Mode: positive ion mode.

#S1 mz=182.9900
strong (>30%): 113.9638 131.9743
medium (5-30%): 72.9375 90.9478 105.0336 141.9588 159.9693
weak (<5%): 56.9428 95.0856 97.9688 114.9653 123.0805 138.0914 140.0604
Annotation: Likely inorganic or metal-containing ion. Observed at 44 s.

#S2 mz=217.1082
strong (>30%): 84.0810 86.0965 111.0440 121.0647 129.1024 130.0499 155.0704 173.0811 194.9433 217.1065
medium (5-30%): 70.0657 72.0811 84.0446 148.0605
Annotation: Fragments with one fitting formula: 86.0965 C5H12N+, 84.0810 C5H10N+, 84.0446 C4H6NO+, 72.0811 C4H10N+, 70.0657 C4H8N+. Observed at 45 s.

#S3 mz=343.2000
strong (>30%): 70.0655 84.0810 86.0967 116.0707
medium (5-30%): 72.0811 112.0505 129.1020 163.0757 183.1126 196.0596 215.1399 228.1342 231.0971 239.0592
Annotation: Tentatively Leu-Asn-Pro, CC(C)CC(N)C(=O)NC(CC(N)=O)C(=O)N1CCCC1C(=O)O or a related isomer (C15H26N4O5, [M+H]+). Observed at 46 s.
Assigned peaks: 70.0655: C4H8N+; 72.0811: C4H10N+; 84.0810: C5H10N+; 86.0967: C5H12N+; 112.0505: C4H6N3O+; 116.0707: C5H10NO2+; 129.1020: C6H13N2O+; 163.0757: C10H11O2+; 183.1126: C9H15N2O2+; 215.1399: C10H19N2O3+; 228.1342: C10H18N3O3+; 231.0971: C9H15N2O5+
Structure candidates for C15H26N4O5 [M+H]+, most likely first: Leu-Asn-Pro, CC(C)CC(N)C(=O)NC(CC(N)=O)C(=O)N1CCCC1C(=O)O: 10%; Ile-Asn-Pro, CCC(C)C(N)C(=O)NC(CC(N)=O)C(=O)N1CCCC1C(=O)O: 3%; not listed: 87%

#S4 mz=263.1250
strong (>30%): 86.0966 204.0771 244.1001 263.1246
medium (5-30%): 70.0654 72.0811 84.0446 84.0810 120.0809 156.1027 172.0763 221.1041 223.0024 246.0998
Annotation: Mass differences fit NH3 to 246.0998. Fragments with one fitting formula: 156.1027 C8H14NO2+, 120.0809 C8H10N+, 86.0966 C5H12N+, 84.0810 C5H10N+, 84.0446 C4H6NO+, 72.0811 C4H10N+, 70.0654 C4H8N+. Observed at 47 s.

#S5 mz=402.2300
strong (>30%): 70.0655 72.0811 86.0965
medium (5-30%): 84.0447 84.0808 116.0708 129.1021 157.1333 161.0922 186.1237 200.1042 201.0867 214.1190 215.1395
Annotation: Fragments with one fitting formula: 161.0922 C6H13N2O3+, 116.0708 C5H10NO2+, 86.0965 C5H12N+, 84.0808 C5H10N+, 84.0447 C4H6NO+, 72.0811 C4H10N+, 70.0655 C4H8N+. Observed at 47 s.

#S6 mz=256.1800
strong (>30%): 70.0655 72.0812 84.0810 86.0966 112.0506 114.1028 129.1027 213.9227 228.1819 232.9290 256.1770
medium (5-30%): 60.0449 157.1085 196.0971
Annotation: Fragments with one fitting formula: 86.0966 C5H12N+, 84.0810 C5H10N+, 72.0812 C4H10N+, 70.0655 C4H8N+. Observed at 48 s.

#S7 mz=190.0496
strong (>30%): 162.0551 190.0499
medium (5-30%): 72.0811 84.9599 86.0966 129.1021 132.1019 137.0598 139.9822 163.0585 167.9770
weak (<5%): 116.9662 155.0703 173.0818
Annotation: C10H8NO3+; most likely C10H7NO3 as [M+H]+. No structure assigned. Observed at 48 s.
Assigned peaks: 162.0551: C9H8NO2+; 190.0499: precursor
Structure candidates for C10H7NO3 [M+H]+, most likely first: Kynurenic acid, O=C(O)c1cc(=O)c2ccccc2[nH]1: 10%; 8-hydroxy-2-quinolinecarboxylic acid, O=C(O)c1ccc2cccc(O)c2n1: 6%; 8-hydroxy-2-methylquinoline-5,6-dione, Cc1ccc2c(n1)C(O)=CC(=O)C2=O: 3%; not listed: 81%

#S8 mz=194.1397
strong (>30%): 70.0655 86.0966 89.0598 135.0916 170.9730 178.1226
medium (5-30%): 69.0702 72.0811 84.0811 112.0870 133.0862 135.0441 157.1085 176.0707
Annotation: C9H16N5+; most likely C9H15N5 as [M+H]+. No structure assigned. A better scan would help confirm this. Observed at 49 s.
Assigned peaks: 69.0702: C5H9+; 70.0655: C4H8N+; 72.0811: C4H10N+; 84.0811: C5H10N+; 86.0966: C5H12N+; 112.0870: C5H10N3+; 135.0916: C8H11N2+; 178.1226: C9H14N4+•

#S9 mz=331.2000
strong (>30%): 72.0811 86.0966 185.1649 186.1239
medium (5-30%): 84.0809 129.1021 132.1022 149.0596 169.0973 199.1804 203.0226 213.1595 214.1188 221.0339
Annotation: Tentatively Asn-Val-Val, CC(C)C(NC(=O)C(NC(=O)C(N)CC(N)=O)C(C)C)C(=O)O or a related isomer (C14H26N4O5, [M+H]+). Observed at 50 s.
Assigned peaks: 72.0811: C4H10N+; 84.0809: C5H10N+; 86.0966: C5H12N+; 129.1021: C6H13N2O+; 132.1022: C6H14NO2+; 149.0596: C9H9O2+; 169.0973: C8H13N2O2+; 185.1649: C10H21N2O+; 186.1239: C8H16N3O2+; 199.1804: C11H23N2O+; 213.1595: C11H21N2O2+; 214.1188: C9H16N3O3+
Structure candidates for C14H26N4O5 [M+H]+, most likely first: Asn-Val-Val, CC(C)C(NC(=O)C(NC(=O)C(N)CC(N)=O)C(C)C)C(=O)O: 37%; not listed: 63%

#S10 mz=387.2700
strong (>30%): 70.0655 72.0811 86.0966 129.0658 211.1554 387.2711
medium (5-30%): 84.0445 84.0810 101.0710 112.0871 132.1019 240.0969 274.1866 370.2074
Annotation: Tentatively isoleucylvalylarginine, CCC(C)C(N)C(=O)NC(C(=O)NC(CCCN=C(N)N)C(=O)O)C(C)C or a related isomer (C17H34N6O4, [M+H]+). Observed at 50 s.
Assigned peaks: 70.0655: C4H8N+; 72.0811: C4H10N+; 84.0445: C4H6NO+; 84.0810: C5H10N+; 86.0966: C5H12N+; 101.0710: C4H9N2O+; 112.0871: C5H10N3+; 129.0658: C5H9N2O2+; 132.1019: C6H14NO2+; 211.1554: C10H19N4O+; 274.1866: C11H24N5O3+; 387.2711: precursor

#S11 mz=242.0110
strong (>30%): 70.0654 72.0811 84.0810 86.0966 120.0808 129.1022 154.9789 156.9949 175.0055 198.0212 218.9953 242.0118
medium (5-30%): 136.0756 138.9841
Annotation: Mass differences fit CO2 to 198.0212. Observed at 50 s.

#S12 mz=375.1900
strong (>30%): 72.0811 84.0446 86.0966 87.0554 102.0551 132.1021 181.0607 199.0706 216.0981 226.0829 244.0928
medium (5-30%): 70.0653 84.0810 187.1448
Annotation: Tentatively Asn-Glu-Ile, CCC(C)C(NC(=O)C(CCC(=O)O)NC(=O)C(N)CC(N)=O)C(=O)O or a related isomer (C15H26N4O7, [M+H]+). Observed at 51 s.
Assigned peaks: 70.0653: C4H8N+; 72.0811: C4H10N+; 84.0446: C4H6NO+; 84.0810: C5H10N+; 86.0966: C5H12N+; 87.0554: C3H7N2O+; 102.0551: C4H8NO2+; 132.1021: C6H14NO2+; 181.0607: C8H9N2O3+; 187.1448: C9H19N2O2+; 199.0706: C8H11N2O4+; 216.0981: C8H14N3O4+; 226.0829: C9H12N3O4+; 244.0928: C9H14N3O5+
Structure candidates for C15H26N4O7 [M+H]+, most likely first: Asn-Glu-Ile, CCC(C)C(NC(=O)C(CCC(=O)O)NC(=O)C(N)CC(N)=O)C(=O)O: 34%; Asn-Glu-Leu, CC(C)CC(NC(=O)C(CCC(=O)O)NC(=O)C(N)CC(N)=O)C(=O)O: 3%; not listed: 63%

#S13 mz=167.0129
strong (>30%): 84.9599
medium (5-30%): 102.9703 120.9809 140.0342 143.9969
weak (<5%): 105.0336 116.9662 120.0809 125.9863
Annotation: Probably not a sample metabolite as such: calcium adduct ion, CaC5H7N2O2+. Observed at 51 s.

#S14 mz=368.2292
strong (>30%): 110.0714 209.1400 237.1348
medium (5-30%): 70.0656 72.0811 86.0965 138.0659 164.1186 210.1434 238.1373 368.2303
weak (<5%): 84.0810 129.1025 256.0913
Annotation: C17H30N5O4+; most likely C17H29N5O4 as [M+H]+. No structure assigned. Observed at 51 s.
Assigned peaks: 70.0656: C4H8N+; 72.0811: C4H10N+; 86.0965: C5H12N+; 110.0714: C5H8N3+; 138.0659: C6H8N3O+; 164.1186: C9H14N3+; 209.1400: C10H17N4O+; 237.1348: C11H17N4O2+; 368.2303: precursor
Structure candidates for C17H29N5O4 [M+H]+, most likely first: CCC(C)C(NC(=O)C(NC(=O)C(N)Cc1cnc[nH]1)C(C)C)C(=O)O: 17%; CC(C)CC(NC(=O)C(NC(=O)C(N)Cc1cnc[nH]1)C(C)C)C(=O)O: 6%; not listed: 77%

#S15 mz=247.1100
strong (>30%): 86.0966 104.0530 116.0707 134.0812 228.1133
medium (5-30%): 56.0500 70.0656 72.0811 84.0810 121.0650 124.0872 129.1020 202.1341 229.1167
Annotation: Tentatively Methionylproline, CSCCC(N)C(=O)N1CCCC1C(=O)O or a related isomer (C10H18N2O3S, [M+H]+). Observed at 52 s.
Assigned peaks: 56.0500: C3H6N+; 70.0656: C4H8N+; 72.0811: C4H10N+; 84.0810: C5H10N+; 86.0966: C5H12N+; 104.0530: C4H10NS+; 116.0707: C5H10NO2+; 121.0650: C8H9O+; 129.1020: C6H13N2O+; 134.0812: C5H12NO3+
Structure candidates for C10H18N2O3S [M+H]+, most likely first: Methionylproline, CSCCC(N)C(=O)N1CCCC1C(=O)O: 63%; not listed: 37%

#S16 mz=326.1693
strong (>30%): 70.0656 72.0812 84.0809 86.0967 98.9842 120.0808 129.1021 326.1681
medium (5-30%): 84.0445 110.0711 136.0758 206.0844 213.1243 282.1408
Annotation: Ion formula probably C13H25N3NaO5+. Observed at 52 s.
Assigned peaks: 70.0656: C4H8N+; 72.0812: C4H10N+; 84.0445: C4H6NO+; 84.0809: C5H10N+; 86.0967: C5H12N+; 110.0711: C5H8N3+; 120.0808: C8H10N+; 129.1021: C6H13N2O+; 136.0758: C8H10NO+; 213.1243: C10H17N2O3+; 326.1681: precursor

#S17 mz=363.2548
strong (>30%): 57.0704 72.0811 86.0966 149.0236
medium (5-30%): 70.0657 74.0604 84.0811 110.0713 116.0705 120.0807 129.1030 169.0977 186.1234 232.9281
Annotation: Fragments with one fitting formula: 129.1030 C6H13N2O+, 120.0807 C8H10N+, 116.0705 C5H10NO2+, 86.0966 C5H12N+, 84.0811 C5H10N+, 74.0604 C3H8NO+, 72.0811 C4H10N+, 70.0657 C4H8N+, 57.0704 C4H9+. Observed at 52 s.

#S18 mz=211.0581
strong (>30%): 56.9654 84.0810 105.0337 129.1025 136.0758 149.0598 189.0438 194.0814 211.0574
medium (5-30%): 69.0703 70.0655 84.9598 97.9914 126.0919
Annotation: Fragments with one fitting formula: 69.0703 C5H9+. Observed at 52 s.

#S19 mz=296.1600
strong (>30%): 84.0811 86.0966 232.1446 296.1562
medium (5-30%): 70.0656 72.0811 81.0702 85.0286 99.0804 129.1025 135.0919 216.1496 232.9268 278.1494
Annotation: Mass differences fit H2O to 278.1494, CH2O2 + H2O to 232.1446. Tentative formulas, best first: C14H22N3O4+, score 0.89. If right, neutral C14H21N3O4, [M+H]+. If C14H22N3O4+: fragments: 278.1494 C14H20N3O3+, 232.1446 C13H18N3O+, 216.1496 C13H18N3+, 135.0919 C8H11N2+, 129.1025 C6H13N2O+, 99.0804 C6H11O+, 86.0966 C5H12N+, 85.0286 C4H5O2+, 84.0811 C5H10N+, 81.0702 C6H9+, 72.0811 C4H10N+, 70.0656 C4H8N+. Observed at 52 s.

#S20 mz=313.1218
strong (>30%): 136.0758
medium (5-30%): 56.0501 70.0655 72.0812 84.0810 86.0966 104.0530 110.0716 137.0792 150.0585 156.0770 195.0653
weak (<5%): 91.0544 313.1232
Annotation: Likely Methionyl-tyrosine, CSCCC(N)C(=O)NC(Cc1ccc(O)cc1)C(=O)O or a close isomer (C14H20N2O4S, [M+H]+). Observed at 53 s.
Assigned peaks: 56.0501: C3H6N+; 70.0655: C4H8N+; 72.0812: C4H10N+; 84.0810: C5H10N+; 86.0966: C5H12N+; 91.0544: C7H7+; 104.0530: C4H10NS+; 136.0758: C8H10NO+; 150.0585: C5H12NO2S+; 195.0653: C10H11O4+; 313.1232: precursor
Structure candidates for C14H20N2O4S [M+H]+, most likely first: Methionyl-tyrosine, CSCCC(N)C(=O)NC(Cc1ccc(O)cc1)C(=O)O: 71%; Tyr-Met, CSCCC(NC(=O)C(N)Cc1ccc(O)cc1)C(=O)O: 3%; not listed: 26%

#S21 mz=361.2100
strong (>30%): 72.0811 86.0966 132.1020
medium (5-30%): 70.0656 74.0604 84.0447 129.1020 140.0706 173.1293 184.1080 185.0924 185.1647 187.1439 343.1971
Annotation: Tentatively Gln-Thr-Leu, CC(C)CC(NC(=O)C(NC(=O)C(N)CCC(N)=O)C(C)O)C(=O)O or a related isomer (C15H28N4O6, [M+H]+). Observed at 53 s.
Assigned peaks: 70.0656: C4H8N+; 72.0811: C4H10N+; 74.0604: C3H8NO+; 84.0447: C4H6NO+; 86.0966: C5H12N+; 129.1020: C6H13N2O+; 132.1020: C6H14NO2+; 140.0706: C7H10NO2+; 173.1293: C8H17N2O2+; 184.1080: C8H14N3O2+; 185.0924: C8H13N2O3+; 185.1647: C10H21N2O+; 187.1439: C9H19N2O2+; 343.1971: C15H27N4O5+
Structure candidates for C15H28N4O6 [M+H]+, most likely first: Gln-Thr-Leu, CC(C)CC(NC(=O)C(NC(=O)C(N)CCC(N)=O)C(C)O)C(=O)O: 30%; Gln-Thr-Ile, CCC(C)C(NC(=O)C(NC(=O)C(N)CCC(N)=O)C(C)O)C(=O)O: 11%; not listed: 59%

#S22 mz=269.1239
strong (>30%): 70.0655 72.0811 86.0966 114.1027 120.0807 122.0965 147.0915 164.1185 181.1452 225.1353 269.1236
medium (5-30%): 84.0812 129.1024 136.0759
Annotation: Mass differences fit CO2 to 225.1353. Fragments with one fitting formula: 147.0915 C9H11N2+, 86.0966 C5H12N+, 84.0812 C5H10N+, 72.0811 C4H10N+, 70.0655 C4H8N+. Tentative formulas, best first: C11H17N4O4+, score 0.36. Observed at 54 s.

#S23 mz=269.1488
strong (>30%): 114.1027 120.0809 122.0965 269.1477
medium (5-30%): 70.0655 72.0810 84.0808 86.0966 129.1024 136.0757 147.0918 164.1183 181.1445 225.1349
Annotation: Fragments with one fitting formula: 147.0918 C9H11N2+, 122.0965 C8H12N+, 120.0809 C8H10N+, 86.0966 C5H12N+, 84.0808 C5H10N+, 72.0810 C4H10N+, 70.0655 C4H8N+. Observed at 54 s.

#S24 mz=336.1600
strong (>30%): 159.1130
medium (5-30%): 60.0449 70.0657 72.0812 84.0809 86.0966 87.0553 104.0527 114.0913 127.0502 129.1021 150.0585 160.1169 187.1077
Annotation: Tentatively Ser-Val-Met, CSCCC(NC(=O)C(NC(=O)C(N)CO)C(C)C)C(=O)O or a related isomer (C13H25N3O5S, [M+H]+). Observed at 54 s.
Assigned peaks: 60.0449: C2H6NO+; 70.0657: C4H8N+; 72.0812: C4H10N+; 84.0809: C5H10N+; 86.0966: C5H12N+; 87.0553: C3H7N2O+; 104.0527: C4H10NS+; 114.0913: C6H12NO+; 127.0502: C5H7N2O2+; 129.1021: C6H13N2O+; 150.0585: C5H12NO2S+; 159.1130: C7H15N2O2+; 187.1077: C8H15N2O3+
Structure candidates for C13H25N3O5S [M+H]+, most likely first: Ser-Val-Met, CSCCC(NC(=O)C(NC(=O)C(N)CO)C(C)C)C(=O)O: 63%; not listed: 37%

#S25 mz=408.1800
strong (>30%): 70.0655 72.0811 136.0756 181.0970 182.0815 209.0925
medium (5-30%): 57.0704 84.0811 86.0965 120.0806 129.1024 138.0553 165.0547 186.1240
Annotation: Tentatively Glu-Pro-Tyr, NC(CCC(=O)O)C(=O)N1CCCC1C(=O)NC(Cc1ccc(O)cc1)C(=O)O or a related isomer (C19H25N3O7, [M+H]+). Observed at 54 s.
Assigned peaks: 57.0704: C4H9+; 70.0655: C4H8N+; 72.0811: C4H10N+; 84.0811: C5H10N+; 86.0965: C5H12N+; 120.0806: C8H10N+; 129.1024: C6H13N2O+; 136.0756: C8H10NO+; 138.0553: C7H8NO2+; 165.0547: C9H9O3+; 181.0970: C9H13N2O2+; 182.0815: C9H12NO3+; 186.1240: C8H16N3O2+; 209.0925: C10H13N2O3+
Structure candidates for C19H25N3O7 [M+H]+, most likely first: Glu-Pro-Tyr, NC(CCC(=O)O)C(=O)N1CCCC1C(=O)NC(Cc1ccc(O)cc1)C(=O)O: 64%; not listed: 36%

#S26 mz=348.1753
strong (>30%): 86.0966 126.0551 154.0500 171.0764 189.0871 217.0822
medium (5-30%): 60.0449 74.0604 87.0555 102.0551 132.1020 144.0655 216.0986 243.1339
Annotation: Tentatively Ser-Glu-Ile, CCC(C)C(NC(=O)C(CCC(=O)O)NC(=O)C(N)CO)C(=O)O or a related isomer (C14H25N3O7, [M+H]+). Observed at 55 s.
Assigned peaks: 60.0449: C2H6NO+; 74.0604: C3H8NO+; 86.0966: C5H12N+; 87.0555: C3H7N2O+; 102.0551: C4H8NO2+; 126.0551: C6H8NO2+; 132.1020: C6H14NO2+; 144.0655: C6H10NO3+; 154.0500: C7H8NO3+; 171.0764: C7H11N2O3+; 189.0871: C7H13N2O4+; 216.0986: C8H14N3O4+; 217.0822: C8H13N2O5+; 243.1339: C11H19N2O4+
Structure candidates for C14H25N3O7 [M+H]+, most likely first: Ser-Glu-Leu, CC(C)CC(NC(=O)C(CCC(=O)O)NC(=O)C(N)CO)C(=O)O: 24%; Ser-Glu-Ile, CCC(C)C(NC(=O)C(CCC(=O)O)NC(=O)C(N)CO)C(=O)O: 7%; not listed: 69%

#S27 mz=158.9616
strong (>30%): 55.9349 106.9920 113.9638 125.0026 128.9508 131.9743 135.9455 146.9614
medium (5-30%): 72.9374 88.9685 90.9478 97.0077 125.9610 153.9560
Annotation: Likely inorganic or metal-containing ion. Observed at 56 s.

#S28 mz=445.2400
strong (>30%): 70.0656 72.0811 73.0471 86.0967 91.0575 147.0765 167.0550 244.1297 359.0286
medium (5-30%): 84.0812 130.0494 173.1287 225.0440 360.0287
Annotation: Ion formula probably C18H33N6O7+. This spectrum alone may not be enough to confirm it. Observed at 56 s.
Assigned peaks: 70.0656: C4H8N+; 72.0811: C4H10N+; 84.0812: C5H10N+; 86.0967: C5H12N+; 130.0494: C5H8NO3+; 147.0765: C5H11N2O3+; 167.0550: C5H11O6+; 173.1287: C8H17N2O2+; 244.1297: C10H18N3O4+

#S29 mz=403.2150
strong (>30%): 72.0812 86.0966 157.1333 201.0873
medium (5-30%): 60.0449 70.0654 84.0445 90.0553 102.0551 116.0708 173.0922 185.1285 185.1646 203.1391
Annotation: Fragments with one fitting formula: 116.0708 C5H10NO2+, 102.0551 C4H8NO2+, 90.0553 C3H8NO2+, 86.0966 C5H12N+, 84.0445 C4H6NO+, 72.0812 C4H10N+, 70.0654 C4H8N+, 60.0449 C2H6NO+. Observed at 57 s.

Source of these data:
Source: Rattus norvegicus
Acquired on: Q Exactive
Material: feces
Data set: ONR RatStudy
